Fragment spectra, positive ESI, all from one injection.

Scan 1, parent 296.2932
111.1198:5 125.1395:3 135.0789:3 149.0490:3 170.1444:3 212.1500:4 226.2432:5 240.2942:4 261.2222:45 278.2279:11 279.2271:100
The ion is C19H38NO+. A better scan would help confirm this. Much of the strong signal is not assigned to this ion. Retention time: 29.0 min.

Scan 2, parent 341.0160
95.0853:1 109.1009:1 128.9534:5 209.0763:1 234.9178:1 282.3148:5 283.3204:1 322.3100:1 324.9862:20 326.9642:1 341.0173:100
Fragments with one fitting formula: 109.1009 C8H13+, 95.0853 C7H11+. Retention time: 29.2 min.

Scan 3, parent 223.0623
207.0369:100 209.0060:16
Likely siloxane background ion. A better scan would help confirm this. Confidence 0.93. Retention time: 30.4 min.

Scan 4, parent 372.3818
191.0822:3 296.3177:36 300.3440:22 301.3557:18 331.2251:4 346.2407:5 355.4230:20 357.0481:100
The ion is C23H50NO2+. A better scan would help confirm this. Retention time: 29.3 min.

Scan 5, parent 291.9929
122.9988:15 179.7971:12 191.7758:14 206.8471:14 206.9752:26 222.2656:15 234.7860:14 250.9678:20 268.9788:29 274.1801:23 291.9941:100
Likely inorganic or metal-containing ion. Confidence 0.65. Retention time: 30.9 min.

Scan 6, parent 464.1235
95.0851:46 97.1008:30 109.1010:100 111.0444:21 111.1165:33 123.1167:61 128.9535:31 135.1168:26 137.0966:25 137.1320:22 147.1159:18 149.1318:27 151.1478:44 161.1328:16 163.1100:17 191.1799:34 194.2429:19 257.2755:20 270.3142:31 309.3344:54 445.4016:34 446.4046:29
Fragments with one fitting formula: 161.1328 C12H17+, 151.1478 C11H19+, 149.1318 C11H17+, 147.1159 C11H15+, 137.1320 C10H17+, 137.0966 C9H13O+, 135.1168 C10H15+, 123.1167 C9H15+, 111.1165 C8H15+, 111.0444 C6H7O2+, 109.1010 C8H13+, 97.1008 C7H13+, 95.0851 C7H11+. Retention time: 28.9 min.

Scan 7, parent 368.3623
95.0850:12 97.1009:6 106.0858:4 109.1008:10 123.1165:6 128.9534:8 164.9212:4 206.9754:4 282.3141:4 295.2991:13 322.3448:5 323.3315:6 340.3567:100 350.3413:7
Fragments with one fitting formula: 123.1165 C9H15+, 109.1008 C8H13+, 97.1009 C7H13+, 95.0850 C7H11+. Tentative formulas, best first: C22H46N3O+ (score 0.16, explains 71%). Retention time: 30.3 min.

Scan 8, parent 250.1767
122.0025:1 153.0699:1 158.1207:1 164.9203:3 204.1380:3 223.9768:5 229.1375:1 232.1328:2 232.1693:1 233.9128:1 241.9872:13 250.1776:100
Likely inorganic or metal-containing ion. Confidence 0.80. Retention time: 28.2 min.

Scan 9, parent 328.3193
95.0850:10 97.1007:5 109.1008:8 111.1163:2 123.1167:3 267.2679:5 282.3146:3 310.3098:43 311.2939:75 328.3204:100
Likely NAE 18:0, CCCCCCCCCCCCCCCCCC(=O)NCCO or a close isomer (C20H41NO2, [M+H]+). Class: Organonitrogen compounds. Confidence 0.70. Retention time: 28.4 min.
Assigned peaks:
95.0850 C7H11+
97.1007 C7H13+
109.1008 C8H13+
123.1167 C9H15+
267.2679 C18H35O+ loss of C2H7NO
310.3098 C20H40NO+ loss of H2O
311.2939 C20H39O2+ loss of NH3
328.3204 C20H42NO2+ precursor
Candidates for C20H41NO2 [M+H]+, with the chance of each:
NAE 18:0, CCCCCCCCCCCCCCCCCC(=O)NCCO, p=70%
none of these, p=30%

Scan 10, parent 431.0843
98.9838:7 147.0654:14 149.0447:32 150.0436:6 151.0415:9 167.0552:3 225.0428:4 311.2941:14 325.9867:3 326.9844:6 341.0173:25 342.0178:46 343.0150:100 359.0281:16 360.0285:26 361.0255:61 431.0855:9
Likely metal adduct ion. Confidence 0.54. Retention time: 29.0 min.

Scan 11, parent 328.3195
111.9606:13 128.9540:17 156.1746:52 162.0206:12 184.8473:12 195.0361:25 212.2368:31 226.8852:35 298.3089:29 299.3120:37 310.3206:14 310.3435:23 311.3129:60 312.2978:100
Ion formula probably C20H42NO2+. Retention time: 28.1 min.

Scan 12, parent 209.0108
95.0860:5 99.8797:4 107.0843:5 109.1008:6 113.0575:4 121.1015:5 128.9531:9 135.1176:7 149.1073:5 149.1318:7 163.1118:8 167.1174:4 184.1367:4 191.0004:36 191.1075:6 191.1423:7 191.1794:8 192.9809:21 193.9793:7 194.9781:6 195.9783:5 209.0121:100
Neutral losses: H2O to 191.0004. Retention time: 30.8 min.

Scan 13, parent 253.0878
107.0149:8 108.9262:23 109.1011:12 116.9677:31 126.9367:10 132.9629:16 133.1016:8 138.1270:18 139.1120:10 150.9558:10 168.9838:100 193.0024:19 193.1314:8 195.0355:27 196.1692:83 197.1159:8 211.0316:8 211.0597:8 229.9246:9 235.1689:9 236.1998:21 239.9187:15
Fragments with one fitting formula: 139.1120 C9H15O+, 133.1016 C10H13+, 109.1011 C8H13+. Retention time: 29.1 min.

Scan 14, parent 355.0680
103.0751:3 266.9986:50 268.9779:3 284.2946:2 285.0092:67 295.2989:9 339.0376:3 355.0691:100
Likely siloxane background ion. Confidence 0.95. Retention time: 29.4 min.

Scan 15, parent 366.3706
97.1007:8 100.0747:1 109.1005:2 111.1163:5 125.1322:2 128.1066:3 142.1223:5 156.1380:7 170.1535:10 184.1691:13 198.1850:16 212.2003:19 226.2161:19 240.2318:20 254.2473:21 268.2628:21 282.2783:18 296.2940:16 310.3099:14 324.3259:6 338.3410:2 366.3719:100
[M+H]+ of C24H47NO; a weak lead is N-pentylnonadec-9-enamide, CCCCCCCCCC=CCCCCCCCC(=O)NCCCCC or something close to it. Confidence 0.52. Retention time: 28.4 min.
Assigned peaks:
97.1007 C7H13+
100.0747 C5H10NO+
109.1005 C8H13+
111.1163 C8H15+
125.1322 C9H17+
128.1066 C7H14NO+
142.1223 C8H16NO+
156.1380 C9H18NO+
170.1535 C10H20NO+ loss of C14H28
184.1691 C11H22NO+ loss of C13H26
198.1850 C12H24NO+ loss of C12H24
212.2003 C13H26NO+ loss of C11H22
226.2161 C14H28NO+ loss of C10H20
240.2318 C15H30NO+ loss of C9H18
254.2473 C16H32NO+ loss of C8H16
268.2628 C17H34NO+ loss of C7H14
282.2783 C18H36NO+ loss of C6H12
296.2940 C19H38NO+ loss of C5H10
310.3099 C20H40NO+ loss of C4H8
324.3259 C21H42NO+ loss of C3H6
338.3410 C22H44NO+ loss of C2H4
366.3719 C24H48NO+ precursor

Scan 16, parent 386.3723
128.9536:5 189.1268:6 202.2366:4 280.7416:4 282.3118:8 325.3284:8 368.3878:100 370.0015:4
Ion formula probably C22H48N3O2+. A better scan would help confirm this. Retention time: 28.1 min.

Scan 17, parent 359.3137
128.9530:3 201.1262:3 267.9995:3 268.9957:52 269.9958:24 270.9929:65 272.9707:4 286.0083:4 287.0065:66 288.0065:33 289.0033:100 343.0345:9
Ion formula probably C21H43O4+. A better scan would help confirm this. Much of the strong signal is not assigned to this ion. Retention time: 30.8 min.

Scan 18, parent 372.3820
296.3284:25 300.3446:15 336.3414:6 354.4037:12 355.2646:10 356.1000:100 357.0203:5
The ion is C23H50NO2+. A better scan would help confirm this. Much of the strong signal is not assigned to this ion. Retention time: 29.4 min.

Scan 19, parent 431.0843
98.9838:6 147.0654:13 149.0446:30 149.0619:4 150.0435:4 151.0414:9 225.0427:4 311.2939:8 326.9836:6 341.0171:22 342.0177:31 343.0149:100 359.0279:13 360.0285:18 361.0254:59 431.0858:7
Likely metal adduct ion. Confidence 0.54. Retention time: 31.0 min.

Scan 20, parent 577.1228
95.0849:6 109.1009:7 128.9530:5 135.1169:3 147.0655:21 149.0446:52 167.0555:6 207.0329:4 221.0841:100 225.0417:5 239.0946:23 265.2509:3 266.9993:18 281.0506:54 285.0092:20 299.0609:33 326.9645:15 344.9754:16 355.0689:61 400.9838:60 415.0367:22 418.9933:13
Fragments with one fitting formula: 109.1009 C8H13+, 95.0849 C7H11+. Retention time: 30.8 min.

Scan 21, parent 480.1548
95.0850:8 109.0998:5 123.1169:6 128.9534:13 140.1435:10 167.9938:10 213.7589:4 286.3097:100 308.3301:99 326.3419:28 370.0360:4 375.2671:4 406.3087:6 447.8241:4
Fragments with one fitting formula: 140.1435 C9H18N+, 123.1169 C9H15+, 95.0850 C7H11+. Retention time: 28.7 min.

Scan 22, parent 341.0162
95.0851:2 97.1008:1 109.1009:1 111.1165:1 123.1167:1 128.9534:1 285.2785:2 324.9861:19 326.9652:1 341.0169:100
Fragments with one fitting formula: 109.1009 C8H13+, 97.1008 C7H13+, 95.0851 C7H11+. Tentative formulas, best first: C10H15O9P2+ (score 0.29, explains 71%). Retention time: 30.5 min.

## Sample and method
Organism or sample type: Homo sapiens
MS platform: LTQ Orbitrap Velos
Study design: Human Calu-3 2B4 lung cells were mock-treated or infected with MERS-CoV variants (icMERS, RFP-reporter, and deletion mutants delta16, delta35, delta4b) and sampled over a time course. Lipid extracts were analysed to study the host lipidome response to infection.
Material: Calu-3 2B4 cells
Method: lipidomics, positive mode
Treatment: mock infection
Time: 24 hours
Title: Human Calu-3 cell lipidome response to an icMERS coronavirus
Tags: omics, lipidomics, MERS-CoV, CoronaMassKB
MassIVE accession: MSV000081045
